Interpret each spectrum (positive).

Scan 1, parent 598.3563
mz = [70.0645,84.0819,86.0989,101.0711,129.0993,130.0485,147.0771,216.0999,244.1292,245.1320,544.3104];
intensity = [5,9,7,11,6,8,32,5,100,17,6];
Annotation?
By mass alone: 147.0771 C5H11N2O3+, 101.0711 C4H9N2O+. No formula scored well. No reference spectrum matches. Eluted at 217 s.

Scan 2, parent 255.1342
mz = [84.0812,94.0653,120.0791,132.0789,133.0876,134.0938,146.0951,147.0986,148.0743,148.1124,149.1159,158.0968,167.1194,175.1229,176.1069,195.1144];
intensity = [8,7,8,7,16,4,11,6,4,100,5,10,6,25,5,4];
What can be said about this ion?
Ion C12H19N2O4+, likely [M+H]+ of C12H18N2O4; structure open. Eluted at 41 s.
Peak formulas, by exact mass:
176.1069: C11H14NO+ loss of CH5NO3
175.1229: C11H15N2+ loss of CH4O4
158.0968: C11H12N+ loss of CH7NO4
148.1124: C10H14N+
94.0653: C6H8N+
84.0812: C5H10N+
Candidates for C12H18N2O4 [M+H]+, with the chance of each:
pyrraline, NC(CCCCn1c(C=O)ccc1CO)C(=O)O, p=0.30
other, p=0.70

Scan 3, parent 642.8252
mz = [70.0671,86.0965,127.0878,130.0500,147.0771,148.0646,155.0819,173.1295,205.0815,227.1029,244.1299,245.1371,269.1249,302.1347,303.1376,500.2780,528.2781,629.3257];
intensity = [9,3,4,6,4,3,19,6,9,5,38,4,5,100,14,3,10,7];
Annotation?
By mass alone: 155.0819 C7H11N2O2+, 130.0500 C5H8NO3+. No formula scored well. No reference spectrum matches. Eluted at 220 s.

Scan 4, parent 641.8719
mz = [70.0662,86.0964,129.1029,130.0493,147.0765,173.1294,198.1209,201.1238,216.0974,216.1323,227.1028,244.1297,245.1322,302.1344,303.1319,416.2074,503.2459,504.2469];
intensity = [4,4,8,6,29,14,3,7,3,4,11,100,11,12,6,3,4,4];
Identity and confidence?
By mass alone: 147.0765 C5H11N2O3+, 129.1029 C6H13N2O+. No formula scored well. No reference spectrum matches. Eluted at 222 s.

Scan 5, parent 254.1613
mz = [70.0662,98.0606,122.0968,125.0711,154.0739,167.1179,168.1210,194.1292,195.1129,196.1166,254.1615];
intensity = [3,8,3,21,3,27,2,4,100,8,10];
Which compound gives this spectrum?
Tentatively Verpacamide A, NC(N)=NCCCC1NC(=O)C2CCCN2C1=O or a related isomer (C11H19N5O2, [M+H]+). Likely class: Carboxylic acids and derivatives. Eluted at 22 s.
Peak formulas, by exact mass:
254.1615: precursor
195.1129: C10H15N2O2+ loss of CH5N3
194.1292: C10H16N3O+ loss of CH4N2O
167.1179: C9H15N2O+ loss of C2H5N3O
125.0711: C6H9N2O+
98.0606: C5H8NO+
Candidates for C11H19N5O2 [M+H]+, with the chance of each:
Verpacamide A, NC(N)=NCCCC1NC(=O)C2CCCN2C1=O, p=0.68
other, p=0.32

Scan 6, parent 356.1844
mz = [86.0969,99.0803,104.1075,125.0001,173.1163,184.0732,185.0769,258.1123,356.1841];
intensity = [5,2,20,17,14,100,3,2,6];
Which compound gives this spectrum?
Probably LPC 6:0, C14H30NO7P, as [M+H]+. Eluted at 201 s.
Peak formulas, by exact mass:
356.1841: precursor
184.0732: C5H15NO4P+
125.0001: C2H6O4P+
104.1075: C5H14NO+
86.0969: C5H12N+

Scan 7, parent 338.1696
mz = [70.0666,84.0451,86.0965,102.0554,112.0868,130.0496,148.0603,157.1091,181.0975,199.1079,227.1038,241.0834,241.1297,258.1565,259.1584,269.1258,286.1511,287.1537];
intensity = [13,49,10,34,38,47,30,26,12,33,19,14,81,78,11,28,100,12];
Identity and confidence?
By mass alone: 157.1091 C6H13N4O+, 130.0496 C5H8NO3+, 112.0868 C5H10N3+, 102.0554 C4H8NO2+, 86.0965 C5H12N+. No formula scored well. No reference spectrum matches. Eluted at 30 s.

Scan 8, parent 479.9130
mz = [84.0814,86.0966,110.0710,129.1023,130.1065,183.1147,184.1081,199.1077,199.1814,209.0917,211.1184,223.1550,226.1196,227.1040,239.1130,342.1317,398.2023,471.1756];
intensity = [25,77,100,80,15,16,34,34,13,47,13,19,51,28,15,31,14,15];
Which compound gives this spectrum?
By mass alone: 129.1023 C6H13N2O+, 110.0710 C5H8N3+, 86.0966 C5H12N+, 84.0814 C5H10N+. Possible markers: 110.0710 (histidine immonium), 86.0966 (leucine or isoleucine immonium), 84.0814 (lysine or pipecolate immonium). No formula scored well. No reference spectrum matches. Eluted at 194 s.

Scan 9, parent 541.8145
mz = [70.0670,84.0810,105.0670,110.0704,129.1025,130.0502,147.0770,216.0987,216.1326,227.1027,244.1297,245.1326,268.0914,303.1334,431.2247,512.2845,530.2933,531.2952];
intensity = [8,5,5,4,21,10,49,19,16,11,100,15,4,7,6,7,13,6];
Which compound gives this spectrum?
By mass alone: 147.0770 C5H11N2O3+, 130.0502 C5H8NO3+, 129.1025 C6H13N2O+, 84.0810 C5H10N+. No formula scored well. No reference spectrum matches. Eluted at 209 s.

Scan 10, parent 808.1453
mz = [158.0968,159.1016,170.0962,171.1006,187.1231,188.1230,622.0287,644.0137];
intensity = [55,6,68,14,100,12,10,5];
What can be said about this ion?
By mass alone: 170.0962 C12H12N+, 158.0968 C11H12N+. No formula scored well. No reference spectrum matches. Eluted at 176 s.

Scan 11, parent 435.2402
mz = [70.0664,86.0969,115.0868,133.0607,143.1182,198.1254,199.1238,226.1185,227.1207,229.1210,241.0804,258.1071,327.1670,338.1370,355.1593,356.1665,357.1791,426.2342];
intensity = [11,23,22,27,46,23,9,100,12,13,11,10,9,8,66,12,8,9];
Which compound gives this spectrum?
By mass alone: 143.1182 C7H15N2O+, 115.0868 C5H11N2O+, 86.0969 C5H12N+. Possible markers: 86.0969 (leucine or isoleucine immonium). No formula scored well. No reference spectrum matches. Eluted at 223 s.

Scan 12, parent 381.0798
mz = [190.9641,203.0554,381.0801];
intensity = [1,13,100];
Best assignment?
Composition C15H18NaO10+; not identified further. A better scan would help confirm this. Eluted at 12 s.
Peak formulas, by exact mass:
381.0801: precursor
203.0554: C8H11O6+

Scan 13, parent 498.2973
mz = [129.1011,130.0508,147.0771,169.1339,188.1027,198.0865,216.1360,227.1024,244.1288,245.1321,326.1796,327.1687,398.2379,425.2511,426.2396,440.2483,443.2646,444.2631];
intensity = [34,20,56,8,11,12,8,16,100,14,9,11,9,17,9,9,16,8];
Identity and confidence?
By mass alone: 169.1339 C9H17N2O+, 147.0771 C5H11N2O3+. No formula scored well. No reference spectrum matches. Eluted at 207 s.

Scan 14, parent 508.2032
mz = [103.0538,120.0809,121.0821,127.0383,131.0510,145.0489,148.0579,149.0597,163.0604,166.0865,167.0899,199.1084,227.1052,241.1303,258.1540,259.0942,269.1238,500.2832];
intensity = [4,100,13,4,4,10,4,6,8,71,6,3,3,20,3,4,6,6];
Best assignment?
Ion formula probably C21H34NO13+. This ion alone may not settle the call. Eluted at 31 s.
Peak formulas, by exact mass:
269.1238: C10H21O8+
241.1303: C12H19NO4+•
166.0865: C9H12NO2+
163.0604: C6H11O5+
149.0597: C9H9O2+
145.0489: C6H9O4+
127.0383: C6H7O3+
120.0809: C8H10N+

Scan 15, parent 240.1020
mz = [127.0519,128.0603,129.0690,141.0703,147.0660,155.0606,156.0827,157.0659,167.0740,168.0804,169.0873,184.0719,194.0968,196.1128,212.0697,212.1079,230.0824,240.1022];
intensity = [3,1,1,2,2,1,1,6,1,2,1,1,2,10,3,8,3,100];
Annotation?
Ion formula probably C15H14NO2+. This spectrum alone may not be enough to confirm it. Eluted at 29 s.
Peak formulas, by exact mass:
240.1022: precursor
212.1079: C14H14NO+ loss of CO
196.1128: C14H14N+ loss of CO2
194.0968: C14H12N+ loss of CH2O2
168.0804: C12H10N+ loss of C3H4O2
157.0659: C11H9O+ loss of C4H5NO
141.0703: C11H9+ loss of C4H5NO2

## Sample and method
Source given for the study: food metagenome
MS platform: maXis
Preparation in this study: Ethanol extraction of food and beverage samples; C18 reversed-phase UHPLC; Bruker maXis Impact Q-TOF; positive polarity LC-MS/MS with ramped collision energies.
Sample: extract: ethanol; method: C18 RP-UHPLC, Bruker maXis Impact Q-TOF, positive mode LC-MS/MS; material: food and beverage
Project: Global Foodomics dataset 3500
Accession: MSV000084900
